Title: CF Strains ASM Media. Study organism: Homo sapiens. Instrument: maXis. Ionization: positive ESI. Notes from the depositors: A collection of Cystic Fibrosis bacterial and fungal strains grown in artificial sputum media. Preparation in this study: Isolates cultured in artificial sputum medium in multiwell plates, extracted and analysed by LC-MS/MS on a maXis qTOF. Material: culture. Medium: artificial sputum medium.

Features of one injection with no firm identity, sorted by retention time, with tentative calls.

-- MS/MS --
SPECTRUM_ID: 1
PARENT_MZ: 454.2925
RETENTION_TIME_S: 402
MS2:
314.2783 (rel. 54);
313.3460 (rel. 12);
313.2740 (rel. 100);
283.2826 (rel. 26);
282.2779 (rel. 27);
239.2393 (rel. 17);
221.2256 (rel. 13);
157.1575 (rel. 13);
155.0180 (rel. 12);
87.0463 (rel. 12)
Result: Precursor loses C2H8NO4P to 313.2740. Assigned ions: 313.2740 C19H37O3+, 282.2779 C18H36NO+, 221.2256 C16H29+, 157.1575 C10H21O+. Ion formula probably C21H45NO7P+.

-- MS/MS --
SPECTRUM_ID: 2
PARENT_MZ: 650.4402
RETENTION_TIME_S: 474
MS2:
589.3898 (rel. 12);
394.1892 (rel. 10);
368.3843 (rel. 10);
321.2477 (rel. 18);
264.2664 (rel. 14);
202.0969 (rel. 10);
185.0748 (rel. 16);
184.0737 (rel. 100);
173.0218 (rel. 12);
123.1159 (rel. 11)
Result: Peaks explained: 589.3898 C31H58O8P+, 264.2664 C18H34N+, 184.0737 C5H15NO4P+, 173.0218 C3H10O6P+, 123.1159 C9H15+. Tentatively the lipid PC 25:1;O (C33H64NO9P, [M+H]+). (p = 0.58)

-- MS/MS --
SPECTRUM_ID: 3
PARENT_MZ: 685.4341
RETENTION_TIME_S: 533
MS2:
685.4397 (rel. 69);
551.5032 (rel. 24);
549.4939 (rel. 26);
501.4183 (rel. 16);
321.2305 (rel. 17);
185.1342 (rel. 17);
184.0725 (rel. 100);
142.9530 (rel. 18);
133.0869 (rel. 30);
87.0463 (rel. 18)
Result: Unknown.

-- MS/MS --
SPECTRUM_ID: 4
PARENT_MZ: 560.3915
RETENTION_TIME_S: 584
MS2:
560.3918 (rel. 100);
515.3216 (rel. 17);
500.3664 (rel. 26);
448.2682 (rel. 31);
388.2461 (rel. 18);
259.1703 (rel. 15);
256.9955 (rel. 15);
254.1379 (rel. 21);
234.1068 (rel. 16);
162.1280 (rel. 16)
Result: Ion C31H55NNaO6+, likely [M+Na]+ of C31H55NO6; structure open. This scan alone may not settle the call. (p = 0.77)

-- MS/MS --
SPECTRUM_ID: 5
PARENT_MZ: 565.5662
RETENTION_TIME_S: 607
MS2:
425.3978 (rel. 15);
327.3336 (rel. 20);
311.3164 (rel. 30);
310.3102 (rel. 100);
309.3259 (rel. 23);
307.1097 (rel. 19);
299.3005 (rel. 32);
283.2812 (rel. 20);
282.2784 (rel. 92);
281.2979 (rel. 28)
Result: Peaks explained: 310.3102 C20H40NO+, 309.3259 C20H41N2+, 282.2784 C18H36NO+. Ion formula probably C36H73N2O2+.

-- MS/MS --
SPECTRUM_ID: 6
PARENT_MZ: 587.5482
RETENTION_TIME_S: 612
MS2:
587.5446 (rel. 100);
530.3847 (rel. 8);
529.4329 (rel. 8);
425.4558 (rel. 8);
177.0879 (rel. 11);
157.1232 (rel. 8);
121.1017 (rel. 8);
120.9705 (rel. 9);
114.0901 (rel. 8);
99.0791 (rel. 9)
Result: Ion formula probably C36H72N2NaO2+. This ion alone may not settle the call.

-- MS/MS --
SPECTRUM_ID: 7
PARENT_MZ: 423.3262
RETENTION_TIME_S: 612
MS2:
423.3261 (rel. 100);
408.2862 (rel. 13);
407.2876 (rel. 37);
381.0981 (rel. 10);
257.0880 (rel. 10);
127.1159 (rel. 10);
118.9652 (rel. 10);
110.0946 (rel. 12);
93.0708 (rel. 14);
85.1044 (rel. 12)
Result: Low-mass fragments fit 93.0708 C7H9+.

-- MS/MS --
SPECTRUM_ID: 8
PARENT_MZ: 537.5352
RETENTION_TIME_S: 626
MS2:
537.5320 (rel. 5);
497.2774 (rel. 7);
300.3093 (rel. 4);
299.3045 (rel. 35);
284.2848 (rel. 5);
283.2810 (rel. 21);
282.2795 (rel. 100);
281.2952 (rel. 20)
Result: Fragment formulas: 299.3045 C18H39N2O+, 282.2795 C18H36NO+, 281.2952 C18H37N2+. [M+H]+ of C34H68N2O2; a weak lead is N-[2-(hexadecanoylamino)ethyl]hexadecanamide, CCCCCCCCCCCCCCCC(=O)NCCNC(=O)CCCCCCCCCCCCCCC or something close to it. Class: Fatty Acyls. (p = 0.65).
Possible structures for C34H68N2O2 [M+H]+ (probability): 0.65 N-[2-(hexadecanoylamino)ethyl]hexadecanamide, CCCCCCCCCCCCCCCC(=O)NCCNC(=O)CCCCCCCCCCCCCCC; 0.35 other

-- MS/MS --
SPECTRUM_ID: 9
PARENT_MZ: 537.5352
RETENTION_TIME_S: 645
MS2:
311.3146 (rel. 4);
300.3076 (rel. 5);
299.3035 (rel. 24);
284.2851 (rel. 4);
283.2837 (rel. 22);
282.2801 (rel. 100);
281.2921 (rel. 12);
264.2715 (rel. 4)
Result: Ion C34H69N2O2+, likely [M+H]+ of C34H68N2O2; structure open. This scan alone may not settle the call. (p = 0.76).
Possible structures for C34H68N2O2 [M+H]+ (probability): 0.27 N-[2-(hexadecanoylamino)ethyl]hexadecanamide, CCCCCCCCCCCCCCCC(=O)NCCNC(=O)CCCCCCCCCCCCCCC; 0.03 2-hexyl-N-[2-(2-hexyldecanoylamino)ethyl]decanamide, CCCCCCCCC(CCCCCC)C(=O)NCCNC(=O)C(CCCCCC)CCCCCCCC; 0.70 other

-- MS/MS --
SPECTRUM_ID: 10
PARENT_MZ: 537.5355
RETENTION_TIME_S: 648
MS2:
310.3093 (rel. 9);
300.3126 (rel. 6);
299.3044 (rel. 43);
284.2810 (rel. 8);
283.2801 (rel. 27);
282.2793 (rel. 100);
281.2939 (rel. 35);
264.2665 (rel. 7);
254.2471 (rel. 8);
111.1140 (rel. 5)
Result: [M+H]+ of C34H68N2O2; a weak lead is N-[2-(hexadecanoylamino)ethyl]hexadecanamide, CCCCCCCCCCCCCCCC(=O)NCCNC(=O)CCCCCCCCCCCCCCC or something close to it. Class: Fatty Acyls. (p = 0.63).
Possible structures for C34H68N2O2 [M+H]+ (probability): 0.63 N-[2-(hexadecanoylamino)ethyl]hexadecanamide, CCCCCCCCCCCCCCCC(=O)NCCNC(=O)CCCCCCCCCCCCCCC; 0.37 other

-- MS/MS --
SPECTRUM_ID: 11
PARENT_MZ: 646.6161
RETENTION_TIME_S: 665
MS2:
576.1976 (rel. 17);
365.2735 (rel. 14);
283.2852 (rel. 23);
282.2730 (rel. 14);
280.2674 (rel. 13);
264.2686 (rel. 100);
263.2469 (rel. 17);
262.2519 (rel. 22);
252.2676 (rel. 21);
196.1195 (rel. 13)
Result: Main product ions: 264.2686 C18H34N+, 262.2519 C18H32N+, 252.2676 C17H34N+. Ion formula probably C42H80NO3+.

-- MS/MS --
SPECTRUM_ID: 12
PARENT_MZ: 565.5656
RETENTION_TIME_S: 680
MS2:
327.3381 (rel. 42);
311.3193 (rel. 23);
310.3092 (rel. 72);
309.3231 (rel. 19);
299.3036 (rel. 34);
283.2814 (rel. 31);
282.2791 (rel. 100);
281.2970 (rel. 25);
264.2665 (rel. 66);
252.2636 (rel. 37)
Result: Ion formula probably C36H73N2O2+.

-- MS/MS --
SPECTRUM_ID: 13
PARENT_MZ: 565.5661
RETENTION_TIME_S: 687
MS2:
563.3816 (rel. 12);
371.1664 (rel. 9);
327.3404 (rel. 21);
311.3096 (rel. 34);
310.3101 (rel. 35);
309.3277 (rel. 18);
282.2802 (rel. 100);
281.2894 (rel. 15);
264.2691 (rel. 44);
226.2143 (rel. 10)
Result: Ion formula probably C36H73N2O2+. (p = 0.60).
Possible structures for C36H72N2O2 [M+H]+ (probability): 0.20 N-[2-(hexadecanoylamino)ethyl]octadecanamide, CCCCCCCCCCCCCCCCCC(=O)NCCNC(=O)CCCCCCCCCCCCCCC; 0.06 N-[4-(hexadecanoylamino)butyl]hexadecanamide, CCCCCCCCCCCCCCCC(=O)NCCCCNC(=O)CCCCCCCCCCCCCCC; 0.04 17-hydrazinyl-17-propyltritriacontane-16,18-dione, CCCCCCCCCCCCCCCC(=O)C(CCC)(NN)C(=O)CCCCCCCCCCCCCCC; 0.70 other

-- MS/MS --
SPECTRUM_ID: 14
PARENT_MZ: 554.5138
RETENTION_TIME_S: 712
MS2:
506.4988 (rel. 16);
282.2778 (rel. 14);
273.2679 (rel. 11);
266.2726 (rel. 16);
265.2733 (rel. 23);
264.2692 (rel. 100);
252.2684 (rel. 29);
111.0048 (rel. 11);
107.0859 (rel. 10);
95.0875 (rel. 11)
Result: Main product ions: 282.2778 C18H36NO+, 264.2692 C18H34N+, 252.2684 C17H34N+, 107.0859 C8H11+. Likely the lipid Cer 34:1;O3 (C34H67NO4, [M+H]+). (p = 0.75)

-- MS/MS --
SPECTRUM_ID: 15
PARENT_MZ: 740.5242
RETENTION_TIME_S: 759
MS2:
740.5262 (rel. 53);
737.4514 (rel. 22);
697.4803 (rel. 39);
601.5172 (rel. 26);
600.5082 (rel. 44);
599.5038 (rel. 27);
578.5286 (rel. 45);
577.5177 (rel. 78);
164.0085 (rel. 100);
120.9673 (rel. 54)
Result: Precursor loses C2H8NO4P to 599.5038. Assigned ions: 577.5177 C37H69O4+, 120.9673 C2H2O4P+. Ion formula probably C41H75NO8P+. (p = 0.71)

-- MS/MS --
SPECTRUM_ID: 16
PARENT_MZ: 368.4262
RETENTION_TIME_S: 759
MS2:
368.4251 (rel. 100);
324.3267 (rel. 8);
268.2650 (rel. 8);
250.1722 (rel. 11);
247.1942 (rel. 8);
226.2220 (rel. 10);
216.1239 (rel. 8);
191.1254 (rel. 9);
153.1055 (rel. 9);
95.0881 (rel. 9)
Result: Ion formula probably C25H54N+. This scan alone may not settle the call.
